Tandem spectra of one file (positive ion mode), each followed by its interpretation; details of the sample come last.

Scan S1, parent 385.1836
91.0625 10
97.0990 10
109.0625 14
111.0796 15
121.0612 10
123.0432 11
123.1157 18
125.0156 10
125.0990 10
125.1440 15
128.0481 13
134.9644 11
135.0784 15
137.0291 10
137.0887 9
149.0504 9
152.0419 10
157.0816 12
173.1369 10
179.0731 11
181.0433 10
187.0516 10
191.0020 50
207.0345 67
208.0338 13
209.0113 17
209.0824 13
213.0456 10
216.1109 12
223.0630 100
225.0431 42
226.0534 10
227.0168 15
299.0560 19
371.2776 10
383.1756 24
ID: Reads as siloxane background ion. A better scan would help confirm this. Eluted at 362 s.

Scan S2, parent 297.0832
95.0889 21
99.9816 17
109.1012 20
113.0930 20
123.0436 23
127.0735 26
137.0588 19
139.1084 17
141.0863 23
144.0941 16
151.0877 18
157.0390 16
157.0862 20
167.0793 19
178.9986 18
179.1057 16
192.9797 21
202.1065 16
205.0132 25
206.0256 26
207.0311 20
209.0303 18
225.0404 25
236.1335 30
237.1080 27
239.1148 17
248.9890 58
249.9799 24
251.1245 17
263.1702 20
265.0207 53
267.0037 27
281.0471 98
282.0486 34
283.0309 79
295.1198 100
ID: Ion formula probably C12H13F3N2NaO2+. A better scan would help confirm this. Much of the strong signal is not assigned to this ion. Eluted at 364 s.

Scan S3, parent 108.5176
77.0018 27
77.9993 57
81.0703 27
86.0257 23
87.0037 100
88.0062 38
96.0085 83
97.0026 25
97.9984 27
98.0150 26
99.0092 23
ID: No confident formula. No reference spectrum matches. Eluted at 364 s.

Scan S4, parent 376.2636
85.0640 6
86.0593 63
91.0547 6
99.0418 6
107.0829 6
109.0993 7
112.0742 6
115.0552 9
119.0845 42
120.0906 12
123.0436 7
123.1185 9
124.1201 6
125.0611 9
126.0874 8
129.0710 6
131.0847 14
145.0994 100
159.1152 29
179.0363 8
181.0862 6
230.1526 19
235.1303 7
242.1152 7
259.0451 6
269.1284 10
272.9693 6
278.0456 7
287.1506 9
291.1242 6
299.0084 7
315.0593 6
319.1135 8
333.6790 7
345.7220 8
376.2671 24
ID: Composition C26H34NO+; not identified further. A better scan would help confirm this. Eluted at 366 s.

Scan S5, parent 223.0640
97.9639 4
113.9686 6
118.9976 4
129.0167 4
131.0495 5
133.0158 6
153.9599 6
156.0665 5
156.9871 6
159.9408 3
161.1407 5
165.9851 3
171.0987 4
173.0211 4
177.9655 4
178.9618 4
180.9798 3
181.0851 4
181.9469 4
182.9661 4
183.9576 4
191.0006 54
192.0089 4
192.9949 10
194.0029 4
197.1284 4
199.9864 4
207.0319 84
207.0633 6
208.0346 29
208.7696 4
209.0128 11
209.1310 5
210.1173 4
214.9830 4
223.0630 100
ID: No confident formula. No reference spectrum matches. Eluted at 366 s.

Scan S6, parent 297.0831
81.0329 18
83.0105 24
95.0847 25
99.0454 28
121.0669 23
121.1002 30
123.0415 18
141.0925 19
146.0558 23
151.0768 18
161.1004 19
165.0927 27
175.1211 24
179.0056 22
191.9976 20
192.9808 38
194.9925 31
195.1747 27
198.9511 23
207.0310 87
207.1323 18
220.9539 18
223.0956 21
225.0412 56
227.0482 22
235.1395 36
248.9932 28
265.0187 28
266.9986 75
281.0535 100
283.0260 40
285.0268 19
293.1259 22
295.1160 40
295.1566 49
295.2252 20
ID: Ion formula probably C12H13F3N2NaO2+. A better scan would help confirm this. Much of the strong signal is not assigned to this ion. Eluted at 367 s.

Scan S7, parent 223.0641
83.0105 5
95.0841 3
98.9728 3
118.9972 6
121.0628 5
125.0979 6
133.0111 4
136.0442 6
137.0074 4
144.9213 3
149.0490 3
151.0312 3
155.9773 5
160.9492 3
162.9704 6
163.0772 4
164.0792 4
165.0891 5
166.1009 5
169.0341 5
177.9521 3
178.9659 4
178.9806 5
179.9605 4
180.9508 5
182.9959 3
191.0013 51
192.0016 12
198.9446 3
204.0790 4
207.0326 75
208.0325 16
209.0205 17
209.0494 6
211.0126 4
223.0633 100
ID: Ion formula probably C9H19S3+. A better scan would help confirm this. Eluted at 368 s.

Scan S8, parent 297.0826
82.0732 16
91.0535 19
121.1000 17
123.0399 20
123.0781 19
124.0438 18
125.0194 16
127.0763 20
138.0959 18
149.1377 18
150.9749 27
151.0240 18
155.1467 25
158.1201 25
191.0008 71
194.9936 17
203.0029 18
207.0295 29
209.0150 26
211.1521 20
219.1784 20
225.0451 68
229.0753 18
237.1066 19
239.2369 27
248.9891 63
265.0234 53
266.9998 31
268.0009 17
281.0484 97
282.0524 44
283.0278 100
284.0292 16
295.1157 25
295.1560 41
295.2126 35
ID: Ion formula probably C12H13F3N2NaO2+. A better scan would help confirm this. Much of the strong signal is not assigned to this ion. Eluted at 368 s.

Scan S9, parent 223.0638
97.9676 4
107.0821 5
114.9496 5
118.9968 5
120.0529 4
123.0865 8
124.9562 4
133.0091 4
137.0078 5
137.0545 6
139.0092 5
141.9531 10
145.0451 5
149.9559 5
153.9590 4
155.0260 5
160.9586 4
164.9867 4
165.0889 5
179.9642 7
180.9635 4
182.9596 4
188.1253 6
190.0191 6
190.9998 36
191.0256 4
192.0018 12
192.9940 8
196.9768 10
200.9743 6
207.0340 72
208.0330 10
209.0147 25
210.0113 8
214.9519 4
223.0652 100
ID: Ion formula probably C9H19S3+. A better scan would help confirm this. Eluted at 369 s.

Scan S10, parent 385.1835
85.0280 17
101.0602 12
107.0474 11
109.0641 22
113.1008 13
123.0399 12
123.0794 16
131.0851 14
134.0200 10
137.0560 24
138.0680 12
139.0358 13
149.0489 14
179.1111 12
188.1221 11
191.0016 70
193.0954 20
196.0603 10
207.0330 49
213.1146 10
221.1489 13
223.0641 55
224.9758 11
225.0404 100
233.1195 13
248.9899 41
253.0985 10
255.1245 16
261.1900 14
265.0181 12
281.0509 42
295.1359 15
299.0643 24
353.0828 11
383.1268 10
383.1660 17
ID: Fragments with one fitting formula: 131.0851 C10H11+, 101.0602 C5H9O2+, 85.0280 C4H5O2+. No confident formula. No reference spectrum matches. Eluted at 369 s.

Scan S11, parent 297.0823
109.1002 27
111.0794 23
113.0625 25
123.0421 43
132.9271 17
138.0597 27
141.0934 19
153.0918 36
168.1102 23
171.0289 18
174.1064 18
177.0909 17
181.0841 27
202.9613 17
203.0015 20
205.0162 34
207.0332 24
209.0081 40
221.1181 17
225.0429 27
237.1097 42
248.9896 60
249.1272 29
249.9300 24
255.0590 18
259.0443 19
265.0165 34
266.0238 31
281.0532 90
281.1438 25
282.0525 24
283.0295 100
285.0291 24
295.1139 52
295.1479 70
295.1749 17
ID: Ion formula probably C12H13F3N2NaO2+. A better scan would help confirm this. Much of the strong signal is not assigned to this ion. Eluted at 371 s.

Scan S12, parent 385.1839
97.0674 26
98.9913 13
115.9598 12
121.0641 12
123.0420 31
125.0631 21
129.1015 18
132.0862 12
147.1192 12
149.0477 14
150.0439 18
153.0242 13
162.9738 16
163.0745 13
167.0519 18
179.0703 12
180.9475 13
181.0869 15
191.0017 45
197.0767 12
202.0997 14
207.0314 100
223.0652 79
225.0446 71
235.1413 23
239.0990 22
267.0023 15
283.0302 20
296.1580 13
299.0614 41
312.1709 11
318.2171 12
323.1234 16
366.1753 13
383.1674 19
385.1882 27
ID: Reads as siloxane background ion. A better scan would help confirm this. Eluted at 371 s.

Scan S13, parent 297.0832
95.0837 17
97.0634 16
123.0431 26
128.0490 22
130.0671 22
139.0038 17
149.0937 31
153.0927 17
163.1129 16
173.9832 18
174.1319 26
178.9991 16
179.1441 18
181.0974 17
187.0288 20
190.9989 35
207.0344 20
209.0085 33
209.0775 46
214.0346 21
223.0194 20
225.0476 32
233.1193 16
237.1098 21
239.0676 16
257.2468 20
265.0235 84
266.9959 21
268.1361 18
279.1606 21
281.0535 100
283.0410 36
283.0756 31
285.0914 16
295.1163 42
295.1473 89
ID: Ion formula probably C12H13F3N2NaO2+. A better scan would help confirm this. Much of the strong signal is not assigned to this ion. Eluted at 372 s.

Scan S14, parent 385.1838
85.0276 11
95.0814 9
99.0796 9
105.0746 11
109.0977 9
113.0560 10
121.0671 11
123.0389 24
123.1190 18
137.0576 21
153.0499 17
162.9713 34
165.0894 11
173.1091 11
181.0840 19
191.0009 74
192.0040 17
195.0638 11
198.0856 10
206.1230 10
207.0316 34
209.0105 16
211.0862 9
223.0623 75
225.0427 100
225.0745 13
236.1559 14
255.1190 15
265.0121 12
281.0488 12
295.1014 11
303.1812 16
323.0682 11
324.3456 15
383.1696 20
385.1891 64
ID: Reads as siloxane background ion. A better scan would help confirm this. Eluted at 373 s.

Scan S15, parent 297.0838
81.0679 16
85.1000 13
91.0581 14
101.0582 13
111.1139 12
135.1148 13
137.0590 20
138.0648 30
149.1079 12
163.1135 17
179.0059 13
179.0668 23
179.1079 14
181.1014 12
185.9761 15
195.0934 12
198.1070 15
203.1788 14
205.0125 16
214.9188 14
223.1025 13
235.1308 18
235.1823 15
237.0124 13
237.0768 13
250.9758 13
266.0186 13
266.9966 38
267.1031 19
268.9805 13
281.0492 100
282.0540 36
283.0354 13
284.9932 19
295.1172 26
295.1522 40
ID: Ion formula probably C12H13F3N2NaO2+. A better scan would help confirm this. Much of the strong signal is not assigned to this ion. Eluted at 374 s.

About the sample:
Sample origin: Gordonibacter sp.
Acquired on: maXis
Preparation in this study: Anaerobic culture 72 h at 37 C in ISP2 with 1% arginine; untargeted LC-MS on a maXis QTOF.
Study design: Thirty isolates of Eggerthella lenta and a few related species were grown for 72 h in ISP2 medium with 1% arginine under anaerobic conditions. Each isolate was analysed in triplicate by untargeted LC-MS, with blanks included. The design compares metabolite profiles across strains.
Method: maXis
Strain: 28C
Time: 72 h
Setting: anaerobic, 37 C
Medium: ISP2 with 1% arginine
Data set: UCSF E lenta cultures of 30 isolates
Tags: culture
